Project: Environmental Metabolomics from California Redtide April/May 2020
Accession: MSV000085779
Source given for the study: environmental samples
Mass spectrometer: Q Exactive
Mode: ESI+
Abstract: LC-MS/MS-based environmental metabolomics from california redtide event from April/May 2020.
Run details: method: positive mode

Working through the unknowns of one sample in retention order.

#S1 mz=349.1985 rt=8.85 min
82.946 [5], 91.055 [2] (C7H7+), 95.086 [3] (C7H11+), 105.070 [2] (C8H9+), 107.086 [3] (C8H11+), 109.065 [3] (C7H9O+), 109.102 [5] (C8H13+), 111.044 [3] (C6H7O2+), 119.086 [4] (C9H11+), 121.101 [7], 123.042 [3] (C5H8NaO2+), 123.081 [10], 153.091 [4] (C9H13O2+), 159.117 [3] (C12H15+), 163.073 [4] (C8H12NaO2+), 193.084 [9] (C9H14NaO3+), 203.105 [4] (C11H16NaO2+), 261.146 [7], 291.157 [24] (C15H24NaO4+), 313.180 [3], 331.188 [9] (C18H28NaO4+), 349.198 [100] (C18H30NaO5+ precursor)
ID: Ion formula probably C18H30NaO5+.

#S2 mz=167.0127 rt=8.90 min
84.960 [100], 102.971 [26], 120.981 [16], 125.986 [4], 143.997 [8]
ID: Likely inorganic or metal-containing ion.

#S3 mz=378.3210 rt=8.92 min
86.061 [3] (C4H8NO+), 87.045 [1] (C4H7O2+), 88.076 [6] (C4H10NO+), 89.060 [2], 100.076 [2] (C5H10NO+), 104.071 [3] (C4H10NO2+), 118.086 [1], 130.086 [1], 132.102 [4] (C6H14NO2+), 133.086 [1], 148.097 [1], 176.128 [2] (C8H18NO3+), 206.139 [1] (C9H20NO4+), 210.133 [3] (C8H20NO5+), 210.221 [1], 242.248 [21] (C15H32NO+), 254.248 [1], 256.263 [1], 286.274 [15], 330.300 [8], 360.311 [2] (C20H42NO4+), 378.321 [100] (C20H44NO5+ precursor)
ID: Likely formula C20H44NO5 ([M]+, ion C20H44NO5+).
Chance of each structure for C20H44NO5 [M]+: 16% CCCCCCCCCCCC[N+](CCO)(CC(O)CO)CC(O)CO (in silico); 84% not listed

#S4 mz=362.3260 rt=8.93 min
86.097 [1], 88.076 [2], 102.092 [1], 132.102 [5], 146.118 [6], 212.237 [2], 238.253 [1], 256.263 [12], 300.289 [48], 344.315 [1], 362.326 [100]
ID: Composition C20H44NO4+; not identified further.

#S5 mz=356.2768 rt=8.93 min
96.042 [2], 123.081 [2], 140.068 [4], 156.063 [6] (C5H11NNaO3+), 187.082 [8], 188.089 [100] (C6H15NNaO4+), 236.199 [3], 268.225 [6] (C14H31NNaO2+), 311.243 [10], 312.251 [23], 338.181 [4], 356.278 [9] (C18H39NNaO4+ precursor)
ID: Likely formula C18H39NO4 ([M+Na]+, ion C18H39NNaO4+). Another ion of the same compound would help confirm this.

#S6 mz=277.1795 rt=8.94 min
109.102 [3], 119.086 [3], 121.101 [3], 123.081 [13], 137.096 [3], 159.117 [4] (C12H15+), 177.128 [3], 179.107 [11] (C11H15O2+), 212.946 [2], 219.138 [3], 230.957 [3], 235.169 [98] (C15H23O2+), 277.180 [100] (C17H25O3+ precursor)
ID: Likely formula C17H24O3 ([M+H]+, ion C17H25O3+).
Chance of each structure for C17H24O3 [M+H]+: 9% (3,6-ditert-butyl-2-formylphenyl) acetate, CC(=O)Oc1c(C(C)(C)C)ccc(C(C)(C)C)c1C=O; 4% (2,6-ditert-butyl-4-formylphenyl) acetate, CC(=O)Oc1c(C(C)(C)C)cc(C=O)cc1C(C)(C)C; 3% CC(=O)OC=C1C=C(C(C)(C)C)C(=O)C(C(C)(C)C)=C1; 84% not listed

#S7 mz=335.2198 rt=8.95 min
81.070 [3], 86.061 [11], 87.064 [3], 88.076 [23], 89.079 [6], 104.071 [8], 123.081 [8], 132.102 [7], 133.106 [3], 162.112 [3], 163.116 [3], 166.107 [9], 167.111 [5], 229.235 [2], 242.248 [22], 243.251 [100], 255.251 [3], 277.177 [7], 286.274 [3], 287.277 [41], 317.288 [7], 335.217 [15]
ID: By mass alone: 132.102 C6H14NO2+, 104.071 C4H10NO2+, 88.076 C4H10NO+, 86.061 C4H8NO+.

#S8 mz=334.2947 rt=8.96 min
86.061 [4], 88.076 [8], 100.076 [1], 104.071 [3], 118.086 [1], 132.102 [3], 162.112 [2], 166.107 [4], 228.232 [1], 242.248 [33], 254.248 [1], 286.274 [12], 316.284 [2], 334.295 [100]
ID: Likely formula C18H39NO4 ([M+H]+, ion C18H40NO4+).

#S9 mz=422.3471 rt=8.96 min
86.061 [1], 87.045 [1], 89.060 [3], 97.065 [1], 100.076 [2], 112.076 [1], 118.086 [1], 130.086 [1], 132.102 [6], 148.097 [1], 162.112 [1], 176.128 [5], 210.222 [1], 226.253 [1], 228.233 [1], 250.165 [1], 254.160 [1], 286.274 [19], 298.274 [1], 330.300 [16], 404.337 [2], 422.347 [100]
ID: Composition C22H48NO6+; not identified further.

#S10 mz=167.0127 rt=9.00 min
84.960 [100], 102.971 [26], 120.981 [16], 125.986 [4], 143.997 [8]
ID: Likely inorganic or metal-containing ion.

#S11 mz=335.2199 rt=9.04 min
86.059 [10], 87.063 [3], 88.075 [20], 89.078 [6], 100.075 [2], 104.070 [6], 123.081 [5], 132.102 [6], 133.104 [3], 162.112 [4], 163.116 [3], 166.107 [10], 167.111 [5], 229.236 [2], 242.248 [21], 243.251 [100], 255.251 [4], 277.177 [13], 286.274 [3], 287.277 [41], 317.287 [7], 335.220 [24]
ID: By mass alone: 132.102 C6H14NO2+.

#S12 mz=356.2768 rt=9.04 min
90.977 [2], 95.086 [3], 109.102 [2], 123.081 [3], 140.068 [5] (C5H11NNaO2+), 155.143 [4] (C10H19O+), 156.063 [6] (C5H11NNaO3+), 187.081 [7], 188.089 [100] (C6H15NNaO4+), 195.101 [2], 220.935 [3], 236.198 [3], 268.224 [7], 311.243 [12], 312.250 [20], 338.181 [3], 356.281 [8] (C18H39NNaO4+ precursor)
ID: Likely formula C18H39NO4 ([M+Na]+, ion C18H39NNaO4+). Another ion of the same compound would help confirm this.

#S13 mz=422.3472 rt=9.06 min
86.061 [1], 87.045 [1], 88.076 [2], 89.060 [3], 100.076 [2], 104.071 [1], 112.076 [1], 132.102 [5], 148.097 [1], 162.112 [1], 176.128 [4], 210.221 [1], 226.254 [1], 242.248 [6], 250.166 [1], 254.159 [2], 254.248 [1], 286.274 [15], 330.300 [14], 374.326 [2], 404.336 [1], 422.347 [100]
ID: Composition C22H48NO6+; not identified further.

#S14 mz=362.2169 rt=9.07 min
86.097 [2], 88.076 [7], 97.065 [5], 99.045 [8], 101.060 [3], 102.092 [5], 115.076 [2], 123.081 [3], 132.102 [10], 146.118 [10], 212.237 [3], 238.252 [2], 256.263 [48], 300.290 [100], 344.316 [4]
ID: Composition C17H32NO7+; not identified further. This scan alone may not settle the call.

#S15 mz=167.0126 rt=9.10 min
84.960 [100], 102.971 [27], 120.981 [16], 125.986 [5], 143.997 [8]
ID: Likely inorganic or metal-containing ion.

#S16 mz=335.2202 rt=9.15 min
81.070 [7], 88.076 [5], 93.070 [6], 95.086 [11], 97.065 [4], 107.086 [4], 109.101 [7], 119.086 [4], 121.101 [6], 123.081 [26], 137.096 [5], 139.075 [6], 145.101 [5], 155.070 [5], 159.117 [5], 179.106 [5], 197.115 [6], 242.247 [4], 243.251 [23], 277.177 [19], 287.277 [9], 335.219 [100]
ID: By mass alone: 159.117 C12H15+, 155.070 C8H11O3+, 119.086 C9H11+, 109.101 C8H13+, 107.086 C8H11+, 97.065 C6H9O+, 95.086 C7H11+, 93.070 C7H9+, 88.076 C4H10NO+, 81.070 C6H9+.

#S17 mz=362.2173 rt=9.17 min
79.055 [6] (C6H7+), 85.065 [18] (C5H9O+), 93.070 [10] (C7H9+), 95.050 [8] (C6H7O+), 95.086 [17] (C7H11+), 97.065 [65] (C6H9O+), 99.044 [62] (C5H7O2+), 101.060 [28] (C5H9O2+), 109.102 [8] (C8H13+), 111.081 [22] (C7H11O+), 113.060 [22] (C6H9O2+), 115.076 [17] (C6H11O2+), 123.081 [16], 131.070 [9] (C6H11O3+), 132.102 [13], 137.096 [9], 141.091 [7] (C8H13O2+), 146.118 [14], 192.102 [6] (C11H14NO2+), 212.237 [7] (C14H30N+), 256.264 [19], 300.289 [100]
ID: Likely formula C17H28O7 ([M+NH4]+, ion C17H32NO7+). This scan alone may not settle the call.

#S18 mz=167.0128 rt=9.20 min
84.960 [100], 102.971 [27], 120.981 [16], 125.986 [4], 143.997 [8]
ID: Likely inorganic or metal-containing ion.

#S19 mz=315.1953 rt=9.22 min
79.055 [35] (C6H7+), 81.070 [42] (C6H9+), 91.055 [35] (C7H7+), 93.070 [56] (C7H9+), 95.086 [38] (C7H11+), 117.070 [49] (C9H9+), 129.070 [50] (C10H9+), 131.086 [41] (C10H11+), 133.101 [43] (C10H13+), 143.086 [37] (C11H11+), 145.101 [32] (C11H13+), 155.070 [56] (C8H11O3+), 159.117 [36] (C12H15+), 171.117 [97] (C13H15+), 181.101 [41] (C14H13+), 187.148 [39] (C14H19+), 193.086 [56] (C11H13O3+), 195.117 [32] (C15H15+), 209.132 [45] (C16H17+), 251.179 [100], 297.184 [94], 315.195 [84] (C20H27O3+ precursor)
ID: Composition C20H27O3+; not identified further.

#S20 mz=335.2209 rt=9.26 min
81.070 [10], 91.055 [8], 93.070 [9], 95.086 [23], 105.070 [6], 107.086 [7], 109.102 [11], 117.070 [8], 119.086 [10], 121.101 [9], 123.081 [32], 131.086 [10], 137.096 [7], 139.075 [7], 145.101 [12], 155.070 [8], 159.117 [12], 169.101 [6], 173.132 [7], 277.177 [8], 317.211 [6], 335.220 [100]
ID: Neutral losses: H2O to 317.211. By mass alone: 155.070 C8H11O3+, 145.101 C11H13+, 131.086 C10H11+, 119.086 C9H11+, 117.070 C9H9+, 109.102 C8H13+, 107.086 C8H11+, 105.070 C8H9+, 95.086 C7H11+, 93.070 C7H9+, 91.055 C7H7+, 81.070 C6H9+.

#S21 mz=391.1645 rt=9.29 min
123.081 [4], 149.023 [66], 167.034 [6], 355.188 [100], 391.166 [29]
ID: Likely formula C20H29ClO4 ([M+Na]+, ion C20H29ClNaO4+).

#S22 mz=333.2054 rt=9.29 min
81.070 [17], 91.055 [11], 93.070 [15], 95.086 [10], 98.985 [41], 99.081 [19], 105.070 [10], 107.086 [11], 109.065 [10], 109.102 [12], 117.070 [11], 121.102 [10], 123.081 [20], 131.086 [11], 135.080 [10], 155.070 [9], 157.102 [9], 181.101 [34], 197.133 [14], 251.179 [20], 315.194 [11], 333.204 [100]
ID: By mass alone: 157.102 C12H13+, 155.070 C8H11O3+, 135.080 C9H11O+, 131.086 C10H11+, 117.070 C9H9+, 109.102 C8H13+, 109.065 C7H9O+, 107.086 C8H11+, 105.070 C8H9+, 99.081 C6H11O+, 95.086 C7H11+, 93.070 C7H9+, 91.055 C7H7+, 81.070 C6H9+.
